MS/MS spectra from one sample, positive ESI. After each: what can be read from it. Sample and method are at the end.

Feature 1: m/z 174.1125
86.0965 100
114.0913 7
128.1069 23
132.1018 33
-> Precursor loses C2H2O to 132.1018, CH2O2 to 128.1069. Peaks explained: 132.1018 C6H14NO2+, 86.0965 C5H12N+. Tentatively N-acetyl-l-leucine, CC(=O)NC(CC(C)C)C(=O)O or a related isomer (C8H15NO3, [M+H]+). Likely class: Carboxylic acids and derivatives. Estimated probability 0.56. It comes off at 5.7 min.
Chance of each structure for C8H15NO3 [M+H]+: N-acetyl-l-leucine, CC(=O)NC(CC(C)C)C(=O)O (0.56); N-Acetyl-allo-isoleucine, CCC(C)C(NC(C)=O)C(=O)O (0.06); none of these (0.38)

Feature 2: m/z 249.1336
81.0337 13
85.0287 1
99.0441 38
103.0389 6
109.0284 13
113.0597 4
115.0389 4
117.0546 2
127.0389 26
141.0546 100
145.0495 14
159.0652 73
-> C11H21O6+; most likely C11H20O6 as [M+H]+. No structure assigned. Estimated probability 0.73. It comes off at 5.7 min.

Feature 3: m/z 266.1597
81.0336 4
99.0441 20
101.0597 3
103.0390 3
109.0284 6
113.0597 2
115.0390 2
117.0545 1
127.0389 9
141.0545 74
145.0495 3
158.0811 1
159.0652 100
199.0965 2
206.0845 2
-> Fragment formulas: 141.0545 C7H9O3+, 127.0389 C6H7O3+, 109.0284 C6H5O2+, 99.0441 C5H7O2+. C11H24NO6+; most likely C11H20O6 as [M+NH4]+. No structure assigned. It comes off at 5.8 min.

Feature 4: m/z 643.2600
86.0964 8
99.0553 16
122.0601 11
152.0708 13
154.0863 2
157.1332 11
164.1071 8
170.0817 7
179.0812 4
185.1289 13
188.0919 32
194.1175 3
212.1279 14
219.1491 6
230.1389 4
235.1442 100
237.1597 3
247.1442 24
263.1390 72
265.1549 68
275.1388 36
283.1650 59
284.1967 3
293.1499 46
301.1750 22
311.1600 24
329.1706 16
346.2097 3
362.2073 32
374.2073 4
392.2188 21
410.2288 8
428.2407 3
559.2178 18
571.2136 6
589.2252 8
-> Small ions: 164.1071 C10H14NO+, 152.0708 C8H10NO2+, 99.0553 C4H7N2O+. No formula scored well. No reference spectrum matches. It comes off at 5.8 min.

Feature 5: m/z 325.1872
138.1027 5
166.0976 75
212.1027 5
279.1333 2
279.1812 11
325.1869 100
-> Precursor loses CH2O2 to 279.1812. C15H25N4O4+; most likely C15H24N4O4 as [M+H]+. No structure assigned. Likely class: Carboxylic acids and derivatives. This scan alone may not settle the call. Estimated probability 0.83. It comes off at 5.8 min.

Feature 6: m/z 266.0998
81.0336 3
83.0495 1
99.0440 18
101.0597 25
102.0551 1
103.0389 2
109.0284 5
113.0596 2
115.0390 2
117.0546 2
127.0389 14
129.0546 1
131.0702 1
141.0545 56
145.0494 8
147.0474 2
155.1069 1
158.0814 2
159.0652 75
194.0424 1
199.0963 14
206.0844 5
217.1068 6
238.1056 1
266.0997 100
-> C11H17NNaO5+; most likely C11H17NO5 as [M+Na]+. No structure assigned. Likely class: Carboxylic acids and derivatives. This ion alone may not settle the call. Estimated probability 0.77. It comes off at 5.8 min.

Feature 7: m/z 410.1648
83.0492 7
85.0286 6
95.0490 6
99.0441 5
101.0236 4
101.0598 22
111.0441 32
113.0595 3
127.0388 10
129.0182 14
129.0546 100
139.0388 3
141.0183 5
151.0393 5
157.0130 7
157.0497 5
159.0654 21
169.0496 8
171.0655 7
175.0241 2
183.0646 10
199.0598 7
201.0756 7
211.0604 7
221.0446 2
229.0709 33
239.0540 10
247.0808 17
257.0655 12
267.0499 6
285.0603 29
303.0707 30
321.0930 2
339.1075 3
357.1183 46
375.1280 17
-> Precursor loses H2O + NH3 to 375.1280. Peaks explained: 357.1183 C16H21O9+, 229.0709 C10H13O6+, 129.0546 C6H9O3+. C16H28NO11+; most likely C16H24O11 as [M+NH4]+. No structure assigned. Estimated probability 0.82. It comes off at 5.8 min.

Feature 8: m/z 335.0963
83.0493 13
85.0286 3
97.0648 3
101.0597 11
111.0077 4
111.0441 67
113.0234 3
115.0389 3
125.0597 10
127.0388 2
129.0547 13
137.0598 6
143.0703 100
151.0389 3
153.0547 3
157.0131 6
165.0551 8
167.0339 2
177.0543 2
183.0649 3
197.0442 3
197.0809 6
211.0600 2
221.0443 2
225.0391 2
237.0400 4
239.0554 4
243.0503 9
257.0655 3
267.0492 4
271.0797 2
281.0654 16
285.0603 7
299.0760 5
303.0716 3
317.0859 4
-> Precursor loses 3 H2O to 281.0654. Assigned ions: 281.0654 C13H13O7+, 143.0703 C7H11O3+, 129.0547 C6H9O3+, 111.0441 C6H7O2+, 101.0597 C5H9O2+, 83.0493 C5H7O+. Tentative composition C13H19O10+. Estimated probability 0.79. It comes off at 5.8 min.

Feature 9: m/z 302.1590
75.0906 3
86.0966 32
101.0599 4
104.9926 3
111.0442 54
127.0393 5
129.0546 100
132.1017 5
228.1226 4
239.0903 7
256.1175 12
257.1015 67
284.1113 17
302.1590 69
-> Precursor loses C2H7N to 257.1015, C2H6O to 256.1175. Small ions: 111.0442 C6H7O2+, 86.0966 C5H12N+. Commonly read as 86.0966 (leucine or isoleucine immonium), though other structures fit. No formula scored well. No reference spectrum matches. It comes off at 5.8 min.

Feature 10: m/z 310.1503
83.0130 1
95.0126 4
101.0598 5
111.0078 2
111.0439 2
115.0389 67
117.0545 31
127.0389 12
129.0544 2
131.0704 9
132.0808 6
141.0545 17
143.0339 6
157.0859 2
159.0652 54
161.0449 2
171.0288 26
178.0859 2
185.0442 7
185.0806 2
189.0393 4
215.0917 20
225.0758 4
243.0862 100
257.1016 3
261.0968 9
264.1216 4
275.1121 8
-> Tentative composition C12H24NO8+. This ion alone may not settle the call. Estimated probability 0.65. It comes off at 5.8 min.

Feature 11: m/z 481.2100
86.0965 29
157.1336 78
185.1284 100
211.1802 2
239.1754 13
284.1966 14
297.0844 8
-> Small ions: 157.1336 C8H17N2O+, 86.0965 C5H12N+. Commonly read as 86.0965 (leucine or isoleucine immonium), though other structures fit. No formula scored well. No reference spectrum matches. It comes off at 5.8 min.

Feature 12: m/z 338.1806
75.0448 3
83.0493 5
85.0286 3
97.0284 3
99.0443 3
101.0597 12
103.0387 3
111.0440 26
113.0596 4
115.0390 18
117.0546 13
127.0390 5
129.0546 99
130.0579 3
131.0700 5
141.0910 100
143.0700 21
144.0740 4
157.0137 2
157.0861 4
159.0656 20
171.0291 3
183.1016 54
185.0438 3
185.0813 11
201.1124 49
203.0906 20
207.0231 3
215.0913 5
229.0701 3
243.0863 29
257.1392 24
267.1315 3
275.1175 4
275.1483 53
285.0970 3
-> Main product ions: 275.1483 C13H23O6+, 183.1016 C10H15O3+, 141.0910 C8H13O2+, 129.0546 C6H9O3+. C14H28NO8+; most likely C14H24O8 as [M+NH4]+. No structure assigned. Estimated probability 0.79. It comes off at 5.8 min.

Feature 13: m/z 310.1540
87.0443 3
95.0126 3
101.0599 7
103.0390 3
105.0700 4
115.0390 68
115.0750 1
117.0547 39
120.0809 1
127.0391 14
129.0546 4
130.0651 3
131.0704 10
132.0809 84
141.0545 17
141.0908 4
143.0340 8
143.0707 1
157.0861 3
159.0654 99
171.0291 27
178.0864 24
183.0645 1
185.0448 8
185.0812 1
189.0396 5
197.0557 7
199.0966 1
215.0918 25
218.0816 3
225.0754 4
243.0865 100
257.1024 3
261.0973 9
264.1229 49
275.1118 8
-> Small ions: 132.0809 C9H10N+, 117.0547 C5H9O3+, 115.0390 C5H7O3+. No formula scored well. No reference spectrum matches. It comes off at 5.9 min.

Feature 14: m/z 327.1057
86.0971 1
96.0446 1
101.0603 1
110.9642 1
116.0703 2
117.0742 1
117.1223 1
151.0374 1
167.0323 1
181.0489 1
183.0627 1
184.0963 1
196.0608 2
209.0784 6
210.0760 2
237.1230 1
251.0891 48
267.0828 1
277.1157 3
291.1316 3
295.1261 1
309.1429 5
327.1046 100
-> Fragment formulas: 251.0891 C11H16NaO5+, 209.0784 C9H14NaO4+. Tentative composition C13H20NaO8+. Estimated probability 0.76. It comes off at 5.9 min.

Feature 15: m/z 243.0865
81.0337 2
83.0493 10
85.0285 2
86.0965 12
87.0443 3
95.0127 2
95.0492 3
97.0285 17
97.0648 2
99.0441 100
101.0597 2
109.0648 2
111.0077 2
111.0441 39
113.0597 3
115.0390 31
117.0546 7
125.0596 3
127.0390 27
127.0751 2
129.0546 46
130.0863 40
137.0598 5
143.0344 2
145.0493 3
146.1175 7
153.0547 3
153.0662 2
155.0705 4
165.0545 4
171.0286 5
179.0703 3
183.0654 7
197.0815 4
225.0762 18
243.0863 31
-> Precursor loses H2O to 225.0762, C5H8O4 to 111.0441, C6H10O4 to 97.0285. Small ions: 115.0390 C5H7O3+, 111.0441 C6H7O2+, 97.0285 C5H5O2+. No formula scored well. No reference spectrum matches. It comes off at 5.9 min.

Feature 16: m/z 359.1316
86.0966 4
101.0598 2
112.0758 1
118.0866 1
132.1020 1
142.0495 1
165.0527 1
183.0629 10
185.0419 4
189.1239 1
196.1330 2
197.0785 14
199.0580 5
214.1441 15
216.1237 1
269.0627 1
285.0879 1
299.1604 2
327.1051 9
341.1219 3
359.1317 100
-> Precursor loses H2O to 341.1219, CH4O to 327.1051, C6H10O5 to 197.0785. Small ions: 118.0866 C5H12NO2+, 101.0598 C5H9O2+, 86.0966 C5H12N+. Commonly read as 86.0966 (leucine or isoleucine immonium), though other structures fit. No formula scored well. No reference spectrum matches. It comes off at 5.9 min.

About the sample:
Species: Serratia plymuthica
MS platform: Q-Exactive
Preparation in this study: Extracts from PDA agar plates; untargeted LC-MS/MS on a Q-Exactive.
Medium: PDA agar
Treatment: monoculture
Data set: Fusarium - Serratia Interaction
Tags: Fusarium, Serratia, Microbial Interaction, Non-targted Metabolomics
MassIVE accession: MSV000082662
